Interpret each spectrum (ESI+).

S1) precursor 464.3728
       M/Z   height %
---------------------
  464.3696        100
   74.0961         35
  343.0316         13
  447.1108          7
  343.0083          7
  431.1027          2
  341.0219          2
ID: Best ion formula, uncertain: C28H50NO4+. This scan alone may not settle the call. Observed at 11.2 min.
Assigned peaks: 74.0961 C4H12N+; 464.3696 C28H50NO4+ precursor

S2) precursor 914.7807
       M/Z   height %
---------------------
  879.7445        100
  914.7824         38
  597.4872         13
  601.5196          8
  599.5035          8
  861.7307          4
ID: Best ion formula, uncertain: C57H104NO7+. Observed at 9.1 min.
Assigned peaks: 597.4872 C39H65O4+; 599.5035 C39H67O4+; 601.5196 C39H69O4+; 879.7445 C57H99O6+ (loss of H2O + NH3); 914.7824 C57H104NO7+ precursor

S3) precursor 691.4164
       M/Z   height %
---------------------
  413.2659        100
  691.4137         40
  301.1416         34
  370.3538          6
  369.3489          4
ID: Best ion formula, uncertain: C40H60NaO8+. Observed at 11.4 min.

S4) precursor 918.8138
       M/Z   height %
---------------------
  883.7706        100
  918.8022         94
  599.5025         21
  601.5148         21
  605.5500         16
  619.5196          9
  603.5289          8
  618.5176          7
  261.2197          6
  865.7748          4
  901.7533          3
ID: Best ion formula, uncertain: C57H108NO7+. Observed at 9.6 min.
Assigned peaks: 261.2197 C18H29O+; 601.5148 C39H69O4+; 605.5500 C39H73O4+; 883.7706 C57H103O6+ (loss of H2O + NH3); 918.8022 C57H108NO7+ precursor

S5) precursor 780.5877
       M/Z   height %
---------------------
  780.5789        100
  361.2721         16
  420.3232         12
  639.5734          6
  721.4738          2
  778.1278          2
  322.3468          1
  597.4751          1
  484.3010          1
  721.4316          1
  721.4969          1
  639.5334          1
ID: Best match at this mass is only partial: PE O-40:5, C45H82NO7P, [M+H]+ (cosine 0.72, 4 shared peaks). Observed at 7.8 min.

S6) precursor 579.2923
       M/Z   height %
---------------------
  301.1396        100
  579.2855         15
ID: Best ion formula, uncertain: C32H44NaO8+. This scan alone may not settle the call. Observed at 7.9 min.
Assigned peaks: 301.1396 C16H22NaO4+; 579.2855 C32H44NaO8+ precursor

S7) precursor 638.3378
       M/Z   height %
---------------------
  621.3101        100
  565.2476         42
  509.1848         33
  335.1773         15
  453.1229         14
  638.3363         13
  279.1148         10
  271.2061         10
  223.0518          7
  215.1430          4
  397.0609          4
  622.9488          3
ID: Best ion formula, uncertain: C33H54NO7P2+. Observed at 4.8 min.
Assigned peaks: 223.0518 C11H12O3P+; 271.2061 C19H27O+; 453.1229 C21H27O7P2+ (loss of C12H27N); 509.1848 C25H35O7P2+ (loss of C8H19N); 565.2476 C29H43O7P2+ (loss of C4H11N); 621.3101 C33H51O7P2+ (loss of NH3); 638.3363 C33H54NO7P2+ precursor
Possible structures for C33H50O7P2 [M+NH4]+ (probability): 39% CC(C)(C)c1ccc(OP2OCC3(CO2)COP(=O)(Oc2ccc(C(C)(C)C)cc2C(C)(C)C)OC3)c(C(C)(C)C)c1; 61% something else

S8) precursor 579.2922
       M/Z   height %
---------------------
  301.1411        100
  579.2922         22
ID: Best ion formula, uncertain: C32H44NaO8+. This scan alone may not settle the call. Observed at 8.4 min.

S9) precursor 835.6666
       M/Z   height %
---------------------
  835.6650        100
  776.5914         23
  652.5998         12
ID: Probably SM 42:2;O2, C47H93N2O6P, as [M+Na]+. Observed at 7.8 min.
Assigned peaks: 776.5914 C44H84NNaO6P+ (loss of C3H9N); 835.6650 C47H93N2NaO6P+ precursor

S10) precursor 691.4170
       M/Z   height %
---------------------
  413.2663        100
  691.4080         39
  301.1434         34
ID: Best ion formula, uncertain: C40H60NaO8+. This scan alone may not settle the call. Observed at 7.9 min.
Assigned peaks: 301.1434 C18H21O4+

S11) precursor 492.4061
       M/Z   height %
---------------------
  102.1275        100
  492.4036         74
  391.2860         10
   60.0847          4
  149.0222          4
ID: Best ion formula, uncertain: C30H54NO4+. Observed at 8.6 min.
Assigned peaks: 391.2860 C24H39O4+ (loss of C6H15N); 492.4036 C30H54NO4+ precursor

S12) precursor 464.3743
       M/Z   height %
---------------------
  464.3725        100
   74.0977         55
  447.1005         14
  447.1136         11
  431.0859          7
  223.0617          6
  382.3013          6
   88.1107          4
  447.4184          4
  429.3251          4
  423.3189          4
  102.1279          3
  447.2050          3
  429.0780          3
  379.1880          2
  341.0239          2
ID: Best ion formula, uncertain: C28H50NO4+. This scan alone may not settle the call. Observed at 11.7 min.

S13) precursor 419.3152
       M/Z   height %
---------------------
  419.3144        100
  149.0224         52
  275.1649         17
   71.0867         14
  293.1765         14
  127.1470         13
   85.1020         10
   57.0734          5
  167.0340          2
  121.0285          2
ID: [M+H]+ of C26H42O4; probably Diisononyl phthalate, CC(C)CCCCCCOC(=O)c1ccccc1C(=O)OCCCCCCC(C)C or a near isomer. Likely class: Benzene and substituted derivatives. Observed at 4.7 min.
Assigned peaks: 85.1020 C6H13+; 127.1470 C9H19+; 149.0224 C8H5O3+; 167.0340 C8H7O4+; 275.1649 C17H23O3+ (loss of C9H20O); 419.3144 C26H43O4+ precursor
Possible structures for C26H42O4 [M+H]+ (probability): 76% Diisononyl phthalate, CC(C)CCCCCCOC(=O)c1ccccc1C(=O)OCCCCCCC(C)C; 8% Bis(3,5,5-trimethylhexyl) phthalate, CC(CCOC(=O)c1ccccc1C(=O)OCCC(C)CC(C)(C)C)CC(C)(C)C; 16% something else

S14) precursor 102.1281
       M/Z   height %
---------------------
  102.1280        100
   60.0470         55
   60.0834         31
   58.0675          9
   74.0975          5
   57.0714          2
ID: Best ion formula, uncertain: C6H16N+. Observed at 11.6 min.

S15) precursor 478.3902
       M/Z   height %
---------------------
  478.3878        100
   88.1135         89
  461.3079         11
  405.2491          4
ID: Best ion formula, uncertain: C29H52NO4+. This scan alone may not settle the call. Observed at 7.4 min.

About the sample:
Run type: pooled QC
Method: positive mode QTOF
Data set: Metabolomics Workbench ST000680 - GNPS - Functional genomics study on Non Alcoholic fatty liver disease (NAFLD) - part III
